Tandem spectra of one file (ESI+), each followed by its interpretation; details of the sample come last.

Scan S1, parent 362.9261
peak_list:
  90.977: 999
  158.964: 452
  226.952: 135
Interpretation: Likely salt cluster ion: C5H5O10Na6+. Retention 483 s.

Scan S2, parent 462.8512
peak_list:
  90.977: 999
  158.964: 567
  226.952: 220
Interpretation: Likely salt cluster ion: C4H8O10Cl2Na6K+. Retention 484 s.

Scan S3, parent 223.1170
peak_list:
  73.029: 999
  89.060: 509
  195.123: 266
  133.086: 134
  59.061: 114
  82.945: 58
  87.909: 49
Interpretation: Tentatively 2-[2-[2-(2-hydroxyethoxy)ethoxy]ethoxy]ethyl formate, O=COCCOCCOCCOCCO (C9H18O6, [M+H]+). Retention 484 s.
Chance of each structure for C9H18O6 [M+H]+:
2-[2-[2-(2-hydroxyethoxy)ethoxy]ethoxy]ethyl formate, O=COCCOCCOCCOCCO, p=54%
none of these, p=46%
Fragment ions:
195.123 C8H19O5+ (CO lost)
133.086 C6H13O3+ (C3H6O3 lost)
89.060 C4H9O2+
73.029 C3H5O2+

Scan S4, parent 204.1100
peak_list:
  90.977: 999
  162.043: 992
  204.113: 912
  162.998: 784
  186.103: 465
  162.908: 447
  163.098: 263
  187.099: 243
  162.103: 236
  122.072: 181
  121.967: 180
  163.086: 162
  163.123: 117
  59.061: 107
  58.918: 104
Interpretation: Best ion formula, uncertain: C9H15N3NaO+. Another ion of the same compound would help confirm this. Retention 485 s.

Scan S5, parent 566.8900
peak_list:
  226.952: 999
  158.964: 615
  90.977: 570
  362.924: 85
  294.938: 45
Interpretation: Reads as inorganic or metal-containing ion. Retention 487 s.

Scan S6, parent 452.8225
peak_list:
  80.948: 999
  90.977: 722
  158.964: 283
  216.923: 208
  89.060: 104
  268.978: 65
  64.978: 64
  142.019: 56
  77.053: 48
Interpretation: Reads as inorganic or metal-containing ion. Retention 487 s.

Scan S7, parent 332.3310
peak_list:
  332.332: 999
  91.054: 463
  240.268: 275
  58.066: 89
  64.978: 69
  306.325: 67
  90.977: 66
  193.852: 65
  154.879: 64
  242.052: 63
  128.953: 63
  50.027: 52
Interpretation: [M]+ of C23H42N; a weak lead is Benzyl-dimethyl-tetradecylammonium, CCCCCCCCCCCCCC[N+](C)(C)Cc1ccccc1 or something close to it. Likely class: Benzene and substituted derivatives. A better scan would help confirm this. Retention 487 s.
Chance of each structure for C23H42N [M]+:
Benzyl-dimethyl-tetradecylammonium, CCCCCCCCCCCCCC[N+](C)(C)Cc1ccccc1, p=67%
none of these, p=33%
Fragment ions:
332.332 C23H42N+ (precursor)
240.268 C16H34N+ (C7H8 lost)
91.054 C7H7+
58.066 C3H8N+

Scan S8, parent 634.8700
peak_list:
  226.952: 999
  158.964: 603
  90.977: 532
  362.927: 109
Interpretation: Reads as inorganic or metal-containing ion. Retention 488 s.

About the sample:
Mass spectrometer: Q Exactive
Sample: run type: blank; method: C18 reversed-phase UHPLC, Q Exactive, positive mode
Dataset: EMP 500 Metabolomics
